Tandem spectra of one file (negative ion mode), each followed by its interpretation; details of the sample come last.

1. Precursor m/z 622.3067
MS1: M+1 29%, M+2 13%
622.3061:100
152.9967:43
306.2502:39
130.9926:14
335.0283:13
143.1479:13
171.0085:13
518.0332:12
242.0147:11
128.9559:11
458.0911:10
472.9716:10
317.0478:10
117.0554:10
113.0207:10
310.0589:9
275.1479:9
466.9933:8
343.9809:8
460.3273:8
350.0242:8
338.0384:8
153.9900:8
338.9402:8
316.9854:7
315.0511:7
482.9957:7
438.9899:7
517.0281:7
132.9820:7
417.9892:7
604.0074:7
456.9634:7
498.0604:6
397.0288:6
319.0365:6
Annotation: Best ion formula, uncertain: C29H50O12P-. The selected precursor is its M+1 isotope peak. Retention time: 4.4 min. CE 20.

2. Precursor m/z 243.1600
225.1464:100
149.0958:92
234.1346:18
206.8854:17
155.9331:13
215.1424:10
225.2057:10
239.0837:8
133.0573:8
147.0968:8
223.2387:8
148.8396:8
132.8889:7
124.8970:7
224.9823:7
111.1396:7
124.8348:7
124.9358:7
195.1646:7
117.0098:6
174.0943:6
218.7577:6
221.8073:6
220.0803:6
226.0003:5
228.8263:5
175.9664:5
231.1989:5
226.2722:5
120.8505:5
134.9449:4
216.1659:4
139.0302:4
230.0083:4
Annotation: Best ion formula, uncertain: C13H23O4-. The spectrum may be mixed. Retention time: 3.6 min. CE 20.

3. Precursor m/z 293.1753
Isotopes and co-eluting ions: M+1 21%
191.1076:100 "C12H15O2-"
177.0926:98
148.0515:95 "C9H8O2-•"
289.2499:30
191.1437:14 "C13H19O-"
218.8966:12
250.0497:12
251.7624:11
200.1354:9
218.7628:9
285.8669:8
228.2827:8
290.0853:8
229.0989:7
198.7704:7
289.2695:7
181.9990:7
188.8012:7
179.8850:7
210.7589:6
249.0726:6
114.0042:6
148.1359:6
225.1492:6 "C13H21O3- loss of C4H4O"
227.7835:6
197.9673:5
199.0450:5
200.8936:5
146.8093:5
236.7403:4
288.6927:4
140.9659:4
Annotation: Best ion formula, uncertain: C17H25O4-. (p = 0.57). Retention time: 3.6 min. CE 40.

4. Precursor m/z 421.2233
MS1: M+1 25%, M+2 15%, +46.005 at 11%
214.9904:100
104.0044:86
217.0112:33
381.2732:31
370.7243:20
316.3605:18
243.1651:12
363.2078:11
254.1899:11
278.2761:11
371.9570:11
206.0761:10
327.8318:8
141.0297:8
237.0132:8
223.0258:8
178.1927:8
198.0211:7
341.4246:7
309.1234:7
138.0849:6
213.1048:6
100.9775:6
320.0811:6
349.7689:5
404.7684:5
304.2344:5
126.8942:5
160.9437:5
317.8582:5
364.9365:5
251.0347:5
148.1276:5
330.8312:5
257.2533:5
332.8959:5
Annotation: Best ion formula, uncertain: C23H33O7-. A better scan would help confirm this. Some main peaks are unassigned, so the spectrum may be mixed. Retention time: 3.7 min. CE 20.

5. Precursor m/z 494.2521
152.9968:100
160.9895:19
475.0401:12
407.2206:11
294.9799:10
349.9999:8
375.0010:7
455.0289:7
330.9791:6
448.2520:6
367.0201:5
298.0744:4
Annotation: Best ion formula, uncertain: C22H41NO9P-. A better scan would help confirm this. Retention time: 3.8 min. CE 20.

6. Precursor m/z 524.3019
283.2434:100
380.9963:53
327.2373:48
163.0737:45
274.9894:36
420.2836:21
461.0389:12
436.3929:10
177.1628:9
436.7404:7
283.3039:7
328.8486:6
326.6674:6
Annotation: Best ion formula, uncertain: C31H42NO6-. Some main peaks are unassigned, so the spectrum may be mixed. Retention time: 4.0 min. CE 20.

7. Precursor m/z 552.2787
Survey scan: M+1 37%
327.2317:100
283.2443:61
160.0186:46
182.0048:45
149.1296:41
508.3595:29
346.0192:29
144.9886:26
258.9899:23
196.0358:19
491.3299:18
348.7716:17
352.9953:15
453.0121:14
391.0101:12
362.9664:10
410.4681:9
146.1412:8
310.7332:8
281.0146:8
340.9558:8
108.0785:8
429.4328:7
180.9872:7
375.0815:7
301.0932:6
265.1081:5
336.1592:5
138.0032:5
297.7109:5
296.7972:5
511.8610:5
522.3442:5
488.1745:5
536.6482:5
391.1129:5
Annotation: Unassigned. Retention time: 4.3 min. CE 20.

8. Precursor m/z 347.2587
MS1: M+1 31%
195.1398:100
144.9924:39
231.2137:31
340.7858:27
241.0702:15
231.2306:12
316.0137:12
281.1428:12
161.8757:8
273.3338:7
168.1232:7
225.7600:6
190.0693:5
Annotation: Best ion formula, uncertain: C22H35O3-. Retention time: 4.4 min. CE 20.

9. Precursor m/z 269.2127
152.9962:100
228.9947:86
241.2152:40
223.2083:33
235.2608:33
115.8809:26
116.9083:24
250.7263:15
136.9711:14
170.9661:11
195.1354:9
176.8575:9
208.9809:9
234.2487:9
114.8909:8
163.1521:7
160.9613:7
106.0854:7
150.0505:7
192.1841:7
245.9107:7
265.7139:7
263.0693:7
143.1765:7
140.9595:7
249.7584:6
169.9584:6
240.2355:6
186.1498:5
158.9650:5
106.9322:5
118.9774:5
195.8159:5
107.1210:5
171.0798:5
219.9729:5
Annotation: Best ion formula, uncertain: C16H29O3-. Some main peaks are unassigned, so the spectrum may be mixed. The spectrum may be mixed. Retention time: 4.7 min. CE 20.

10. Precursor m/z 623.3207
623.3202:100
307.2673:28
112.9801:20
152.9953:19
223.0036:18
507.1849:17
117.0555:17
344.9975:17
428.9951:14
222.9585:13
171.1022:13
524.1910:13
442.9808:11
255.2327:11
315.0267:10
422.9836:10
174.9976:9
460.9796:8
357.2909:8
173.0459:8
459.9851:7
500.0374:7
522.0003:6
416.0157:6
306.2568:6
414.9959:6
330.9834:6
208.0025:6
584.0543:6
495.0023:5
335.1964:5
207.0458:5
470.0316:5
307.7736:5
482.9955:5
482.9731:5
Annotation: Best ion formula, uncertain: C29H52O12P-. Retention time: 4.7 min. CE 20.

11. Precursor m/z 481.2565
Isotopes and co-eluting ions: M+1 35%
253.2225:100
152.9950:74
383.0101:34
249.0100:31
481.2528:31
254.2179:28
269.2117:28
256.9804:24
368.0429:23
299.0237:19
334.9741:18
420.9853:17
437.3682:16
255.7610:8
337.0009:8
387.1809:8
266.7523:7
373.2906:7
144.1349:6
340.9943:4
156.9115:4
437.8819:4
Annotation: Best ion formula, uncertain: C22H42O9P-. Some main peaks are unassigned, so the spectrum may be mixed. Retention time: 4.1 min. CE 20.

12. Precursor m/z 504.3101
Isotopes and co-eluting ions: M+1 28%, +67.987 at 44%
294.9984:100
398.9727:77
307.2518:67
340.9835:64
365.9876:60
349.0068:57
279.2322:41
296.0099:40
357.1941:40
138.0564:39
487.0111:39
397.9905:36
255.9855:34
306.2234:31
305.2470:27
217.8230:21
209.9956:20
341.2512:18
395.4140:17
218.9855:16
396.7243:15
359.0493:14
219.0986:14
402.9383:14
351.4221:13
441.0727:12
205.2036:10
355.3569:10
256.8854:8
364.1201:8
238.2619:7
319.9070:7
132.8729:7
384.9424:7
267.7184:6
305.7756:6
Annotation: Best ion formula, uncertain: C25H47NO7P-. Some main peaks are unassigned, so the spectrum may be mixed. Retention time: 4.7 min. CE 20.

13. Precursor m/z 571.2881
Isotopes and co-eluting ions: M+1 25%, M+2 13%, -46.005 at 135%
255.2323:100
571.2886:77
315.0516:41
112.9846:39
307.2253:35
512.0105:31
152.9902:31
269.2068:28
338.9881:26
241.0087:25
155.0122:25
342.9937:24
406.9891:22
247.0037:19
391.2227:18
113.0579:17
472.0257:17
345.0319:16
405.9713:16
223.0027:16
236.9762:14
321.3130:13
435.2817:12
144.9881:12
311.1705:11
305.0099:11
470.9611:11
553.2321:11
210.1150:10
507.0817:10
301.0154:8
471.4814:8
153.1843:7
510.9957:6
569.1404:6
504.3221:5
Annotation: Best ion formula, uncertain: C25H48O12P-. Retention time: 4.5 min. CE 20.

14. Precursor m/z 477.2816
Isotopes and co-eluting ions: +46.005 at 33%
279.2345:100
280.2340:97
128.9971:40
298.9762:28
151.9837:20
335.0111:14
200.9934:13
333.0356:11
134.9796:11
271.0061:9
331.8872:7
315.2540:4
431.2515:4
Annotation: Ion formula C23H43NO7P-; adduct and structure open. The selected precursor is its M+1 isotope peak. Retention time: 4.6 min. CE 20.

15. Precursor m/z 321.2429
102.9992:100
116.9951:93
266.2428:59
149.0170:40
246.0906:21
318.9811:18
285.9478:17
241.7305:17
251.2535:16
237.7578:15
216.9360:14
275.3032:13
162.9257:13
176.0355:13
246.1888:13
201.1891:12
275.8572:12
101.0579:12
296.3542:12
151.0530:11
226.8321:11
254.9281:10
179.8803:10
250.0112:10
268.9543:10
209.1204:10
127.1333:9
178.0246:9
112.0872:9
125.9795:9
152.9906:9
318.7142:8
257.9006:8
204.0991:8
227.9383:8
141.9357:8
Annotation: Not annotated. The spectrum may be mixed. Retention time: 4.5 min. CE 40.

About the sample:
Acquired on: Agilent 6560 Ion Mobility
Method: negative mode, DDA, reversed phase lipidomics
Run type: pooled QC
Run details: chromatography: Reversed phase; Thermo Hypersil GOLD aQ (100 x 2.1mm,1.9um); material: Kidney
Project: Hypertonic stress promotes intracellular lipid accumulation via glutamine anaplerosis
